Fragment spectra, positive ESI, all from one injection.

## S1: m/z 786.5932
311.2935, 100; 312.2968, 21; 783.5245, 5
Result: Tentatively CCCCCCCCCCCCCCCCCC(=O)OCCOCCOCCOCCOCCOCCOCCOCCOCCOCCOCCO or a related isomer (C40H80O13, [M+NH4]+). Retention 8.1 min.
Peak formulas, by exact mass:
- 311.2935: C20H39O2+
Structure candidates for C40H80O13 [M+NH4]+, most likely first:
- CCCCCCCCCCCCCCCCCC(=O)OCCOCCOCCOCCOCCOCCOCCOCCOCCOCCOCCO, p=0.66
- something else, p=0.34

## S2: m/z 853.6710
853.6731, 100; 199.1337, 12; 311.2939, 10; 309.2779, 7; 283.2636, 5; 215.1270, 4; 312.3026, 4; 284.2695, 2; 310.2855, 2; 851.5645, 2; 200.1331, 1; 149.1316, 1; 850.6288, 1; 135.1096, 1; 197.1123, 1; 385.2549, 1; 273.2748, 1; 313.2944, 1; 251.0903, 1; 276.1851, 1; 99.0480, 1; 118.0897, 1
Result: Tentatively CCCCCCCCCCCCCCCCCC(=O)OCCOCCOCCOCCOCCOCCOCCOC(=O)CCCCCCCCCCCCCCC or a related isomer (C48H94O10, [M+Na]+). Another ion of the same compound would help confirm this. Retention 8.4 min.
Peak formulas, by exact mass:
- 149.1316: C11H17+
- 199.1337: C11H19O3+
- 215.1270: C11H19O4+
- 283.2636: C18H35O2+
- 311.2939: C20H39O2+
- 853.6731: C48H94NaO10+ precursor

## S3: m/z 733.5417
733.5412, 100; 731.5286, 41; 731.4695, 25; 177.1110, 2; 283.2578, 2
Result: Tentative composition C38H78NaO11+. Another ion of the same compound would help confirm this. Retention 8.5 min.

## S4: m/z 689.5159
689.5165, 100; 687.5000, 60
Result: Tentative composition C36H74NaO10+. Another ion of the same compound would help confirm this. Retention 8.5 min.

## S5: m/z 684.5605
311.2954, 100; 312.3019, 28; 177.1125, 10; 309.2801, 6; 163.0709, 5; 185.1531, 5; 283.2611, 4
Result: Tentative composition C36H78NO10+. This scan alone may not settle the call. Retention 8.5 min.
Peak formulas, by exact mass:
- 185.1531: C11H21O2+
- 283.2611: C18H35O2+
- 309.2801: C20H37O2+
- 311.2954: C20H39O2+

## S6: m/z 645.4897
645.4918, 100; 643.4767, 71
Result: Tentative composition C34H70NaO9+. Another ion of the same compound would help confirm this. Retention 8.5 min.

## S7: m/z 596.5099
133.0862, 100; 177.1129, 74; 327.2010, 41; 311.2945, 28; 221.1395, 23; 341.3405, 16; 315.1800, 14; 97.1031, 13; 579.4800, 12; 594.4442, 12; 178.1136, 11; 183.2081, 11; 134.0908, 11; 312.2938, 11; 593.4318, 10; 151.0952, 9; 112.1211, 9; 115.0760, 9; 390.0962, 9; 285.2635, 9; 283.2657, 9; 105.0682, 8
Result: Tentative composition C32H70NO8+. Retention 8.5 min.
Peak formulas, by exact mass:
- 115.0760: C6H11O2+
- 151.0952: C6H15O4+
- 311.2945: C20H39O2+
- 327.2010: C14H31O8+
- 579.4800: C32H67O8+
Structure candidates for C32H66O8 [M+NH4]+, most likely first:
- CCCCCCCCCCCCCCCCCCOCCOCCOCCOCCOCCOCCOCCO, p=0.32
- something else, p=0.68

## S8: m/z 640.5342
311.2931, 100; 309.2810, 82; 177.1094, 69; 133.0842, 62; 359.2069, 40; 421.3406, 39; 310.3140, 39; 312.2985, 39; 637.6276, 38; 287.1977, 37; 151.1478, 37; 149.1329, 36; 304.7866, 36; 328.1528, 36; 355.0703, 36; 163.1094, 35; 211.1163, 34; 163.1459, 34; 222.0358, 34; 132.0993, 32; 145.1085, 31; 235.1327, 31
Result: Tentative composition C34H74NO9+. Retention 8.5 min.

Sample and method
Source: Actinomycetes
Data set: T ISH SEVEN STRAIN MODELLING
MassIVE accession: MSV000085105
